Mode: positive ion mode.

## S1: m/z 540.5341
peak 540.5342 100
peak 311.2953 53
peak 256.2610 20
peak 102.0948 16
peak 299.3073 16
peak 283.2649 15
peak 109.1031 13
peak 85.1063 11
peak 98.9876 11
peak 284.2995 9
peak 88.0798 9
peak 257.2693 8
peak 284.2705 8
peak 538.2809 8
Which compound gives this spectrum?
Tentative composition C34H70NO3+. Retention 477 s.

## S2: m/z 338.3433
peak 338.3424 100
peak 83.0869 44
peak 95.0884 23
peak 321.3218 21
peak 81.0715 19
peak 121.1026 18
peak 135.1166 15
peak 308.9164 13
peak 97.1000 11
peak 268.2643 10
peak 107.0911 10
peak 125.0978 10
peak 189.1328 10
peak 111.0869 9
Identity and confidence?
Tentative composition C22H44NO+. A better scan would help confirm this. Retention 499 s.

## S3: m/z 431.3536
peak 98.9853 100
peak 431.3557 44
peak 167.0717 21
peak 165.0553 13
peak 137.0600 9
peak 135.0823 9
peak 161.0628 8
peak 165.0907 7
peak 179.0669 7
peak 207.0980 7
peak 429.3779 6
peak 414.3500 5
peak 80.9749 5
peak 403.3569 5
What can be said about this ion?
Tentative composition C28H47O3+. A better scan would help confirm this. Some main peaks are unassigned, so the spectrum may be mixed. Retention 506 s.

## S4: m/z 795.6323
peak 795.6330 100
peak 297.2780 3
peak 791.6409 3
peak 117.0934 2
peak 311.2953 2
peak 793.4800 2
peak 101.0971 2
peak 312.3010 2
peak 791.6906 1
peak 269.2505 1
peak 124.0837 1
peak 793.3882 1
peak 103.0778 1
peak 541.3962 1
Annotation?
No formula scored well. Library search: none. Retention 526 s.

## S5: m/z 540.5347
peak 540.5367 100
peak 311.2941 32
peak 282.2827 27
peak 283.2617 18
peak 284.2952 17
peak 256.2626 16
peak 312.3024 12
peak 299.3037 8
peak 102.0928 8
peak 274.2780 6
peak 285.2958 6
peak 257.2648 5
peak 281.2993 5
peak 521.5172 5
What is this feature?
Tentative composition C34H70NO3+. Retention 510 s.
Peak assignments: m/z 256.2626 C16H34NO+; m/z 283.2617 C18H35O2+; m/z 284.2952 C18H38NO+; m/z 311.2941 C20H39O2+

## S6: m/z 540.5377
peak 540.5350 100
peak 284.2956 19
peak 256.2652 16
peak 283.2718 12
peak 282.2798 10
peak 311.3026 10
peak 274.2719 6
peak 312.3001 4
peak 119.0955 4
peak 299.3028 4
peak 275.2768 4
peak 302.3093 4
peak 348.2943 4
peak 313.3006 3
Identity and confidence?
Tentative composition C34H70NO3+. A better scan would help confirm this. Retention 509 s.

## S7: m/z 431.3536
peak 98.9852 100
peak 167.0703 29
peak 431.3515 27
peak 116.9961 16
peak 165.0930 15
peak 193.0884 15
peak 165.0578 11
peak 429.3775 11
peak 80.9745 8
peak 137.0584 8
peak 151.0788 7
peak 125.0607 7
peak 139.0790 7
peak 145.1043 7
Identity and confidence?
Tentative composition C28H47O3+. A better scan would help confirm this. Some main peaks are unassigned, so the spectrum may be mixed. Retention 504 s.

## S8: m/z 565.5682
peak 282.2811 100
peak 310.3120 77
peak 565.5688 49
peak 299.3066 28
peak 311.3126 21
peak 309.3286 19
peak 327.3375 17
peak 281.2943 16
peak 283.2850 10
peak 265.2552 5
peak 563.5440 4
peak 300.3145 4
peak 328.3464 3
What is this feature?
Ion formula C36H73N2O2+; adduct and structure open. A better scan would help confirm this. Retention 514 s.

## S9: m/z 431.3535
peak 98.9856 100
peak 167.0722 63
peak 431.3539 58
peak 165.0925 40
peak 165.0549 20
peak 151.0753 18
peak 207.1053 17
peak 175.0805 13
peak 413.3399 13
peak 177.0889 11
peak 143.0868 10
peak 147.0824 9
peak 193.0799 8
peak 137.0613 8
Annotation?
Tentative composition C28H47O3+. A better scan would help confirm this. Some main peaks are unassigned, so the spectrum may be mixed. Retention 507 s.

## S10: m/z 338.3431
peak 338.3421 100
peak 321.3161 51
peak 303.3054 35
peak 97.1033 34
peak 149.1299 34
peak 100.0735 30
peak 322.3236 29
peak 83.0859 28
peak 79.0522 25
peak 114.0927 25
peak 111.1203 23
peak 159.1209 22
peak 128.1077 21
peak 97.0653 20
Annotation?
C22H44NO+; most likely C22H43NO as [M+H]+. No structure assigned. Retention 488 s.

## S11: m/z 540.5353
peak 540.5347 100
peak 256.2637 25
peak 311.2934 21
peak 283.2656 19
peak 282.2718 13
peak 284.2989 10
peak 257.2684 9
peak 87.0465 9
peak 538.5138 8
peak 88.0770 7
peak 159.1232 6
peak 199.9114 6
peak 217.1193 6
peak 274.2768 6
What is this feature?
Tentative composition C34H70NO3+. A better scan would help confirm this. Retention 478 s.

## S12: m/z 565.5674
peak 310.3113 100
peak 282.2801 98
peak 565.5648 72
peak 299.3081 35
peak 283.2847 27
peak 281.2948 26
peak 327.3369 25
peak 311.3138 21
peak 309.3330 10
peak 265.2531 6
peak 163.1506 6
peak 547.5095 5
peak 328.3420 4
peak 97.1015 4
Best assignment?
[M+H]+ of C36H72N2O2; probably N-[2-(hexadecanoylamino)ethyl]octadecanamide, CCCCCCCCCCCCCCCCCC(=O)NCCNC(=O)CCCCCCCCCCCCCCC or a near isomer. Likely class: Fatty Acyls. A better scan would help confirm this. Retention 512 s.
Peak assignments: m/z 265.2531 C18H33O+; m/z 281.2948 C18H37N2+; m/z 282.2801 C18H36NO+; m/z 310.3113 C20H40NO+; m/z 327.3369 C20H43N2O+; m/z 565.5648 C36H73N2O2+ precursor
Possible structures for C36H72N2O2 [M+H]+ (probability): N-[2-(hexadecanoylamino)ethyl]octadecanamide, CCCCCCCCCCCCCCCCCC(=O)NCCNC(=O)CCCCCCCCCCCCCCC, p=0.74; something else, p=0.26

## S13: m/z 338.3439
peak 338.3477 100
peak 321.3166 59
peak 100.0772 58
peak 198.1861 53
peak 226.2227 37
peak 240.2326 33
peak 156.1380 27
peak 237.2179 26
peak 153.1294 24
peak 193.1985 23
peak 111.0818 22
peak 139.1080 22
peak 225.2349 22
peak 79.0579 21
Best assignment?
Precursor loses NH3 to 321.3166. No formula scored well. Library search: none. Retention 490 s.

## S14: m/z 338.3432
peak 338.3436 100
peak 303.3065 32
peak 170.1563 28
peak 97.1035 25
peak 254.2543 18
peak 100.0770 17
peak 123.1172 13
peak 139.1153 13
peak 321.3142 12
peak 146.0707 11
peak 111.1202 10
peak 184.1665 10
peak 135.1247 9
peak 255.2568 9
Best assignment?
Tentative composition C22H44NO+. Retention 490 s.

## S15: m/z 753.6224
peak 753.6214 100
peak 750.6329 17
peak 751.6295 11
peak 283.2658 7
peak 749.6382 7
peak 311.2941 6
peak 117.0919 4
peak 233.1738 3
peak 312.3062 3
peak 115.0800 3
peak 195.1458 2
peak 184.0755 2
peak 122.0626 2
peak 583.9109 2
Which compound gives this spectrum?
No formula scored well. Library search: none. Retention 532 s.

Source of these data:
MS platform: maXis
Method: RP C18 LC-MS/MS positive, maXis qTOF
Run type: blank
Data set: AMG 500 antibiotics 09222016
Accession: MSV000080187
